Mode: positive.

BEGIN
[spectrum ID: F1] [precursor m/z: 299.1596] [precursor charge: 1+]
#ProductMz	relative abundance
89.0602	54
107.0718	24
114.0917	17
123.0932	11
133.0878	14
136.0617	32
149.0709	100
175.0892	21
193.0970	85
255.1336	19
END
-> Ion formula probably C14H23N2O5+. This scan alone may not settle the call. Retention time: 1.2 min.
Peak assignments: 255.1336: C12H19N2O4+ loss of C2H4O; 193.0970: C10H13N2O2+; 149.0709: C8H9N2O+; 136.0617: C4H10NO4+; 133.0878: C6H13O3+; 123.0932: C7H11N2+; 114.0917: C6H12NO+; 107.0718: C4H11O3+; 89.0602: C4H9O2+

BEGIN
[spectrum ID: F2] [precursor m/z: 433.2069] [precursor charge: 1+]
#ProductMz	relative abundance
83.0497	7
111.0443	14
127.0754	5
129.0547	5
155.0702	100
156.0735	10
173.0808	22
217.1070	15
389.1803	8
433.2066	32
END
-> Tentatively 1,4,7,14,17,20-hexaoxacyclohexacosane-8,13,21,26-tetrone, O=C1CCCCC(=O)OCCOCCOC(=O)CCCCC(=O)OCCOCCO1 (C20H32O10, [M+H]+). Class: Carboxylic acids and derivatives. Retention time: 1.2 min.
Possible structures for C20H32O10 [M+H]+ (probability): 1,4,7,14,17,20-hexaoxacyclohexacosane-8,13,21,26-tetrone, O=C1CCCCC(=O)OCCOCCOC(=O)CCCCC(=O)OCCOCCO1: 67%; not listed: 33%
Peak assignments: 433.2066: C20H33O10+ precursor; 389.1803: C18H29O9+ loss of C2H4O; 217.1070: C10H17O5+; 129.0547: C6H9O3+; 127.0754: C7H11O2+; 111.0443: C6H7O2+; 83.0497: C5H7O+

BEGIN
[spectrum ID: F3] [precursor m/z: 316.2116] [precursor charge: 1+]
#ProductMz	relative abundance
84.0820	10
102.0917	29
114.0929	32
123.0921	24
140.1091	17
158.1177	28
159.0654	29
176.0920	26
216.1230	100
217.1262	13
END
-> Formula candidates: C16H30NO5+ (75% of fragment height). Top candidate: [M+H]+ of C16H29NO5. Under C16H30NO5+: fragments: 216.1230 C10H18NO4+, 176.0920 C7H14NO4+, 159.0654 C7H11O4+, 158.1177 C8H16NO2+, 140.1091 C8H14NO+, 114.0929 C6H12NO+, 102.0917 C5H12NO+, 84.0820 C5H10N+. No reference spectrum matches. Retention time: 1.2 min.

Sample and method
Source: Homo sapiens
Mass spectrometer: Q Exactive
Preparation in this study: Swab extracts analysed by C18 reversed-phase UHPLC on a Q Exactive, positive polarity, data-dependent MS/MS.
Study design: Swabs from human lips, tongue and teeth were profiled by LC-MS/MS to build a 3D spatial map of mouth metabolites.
Material: mouth swab
Method: C18 RP-UHPLC, Q Exactive, positive mode
Data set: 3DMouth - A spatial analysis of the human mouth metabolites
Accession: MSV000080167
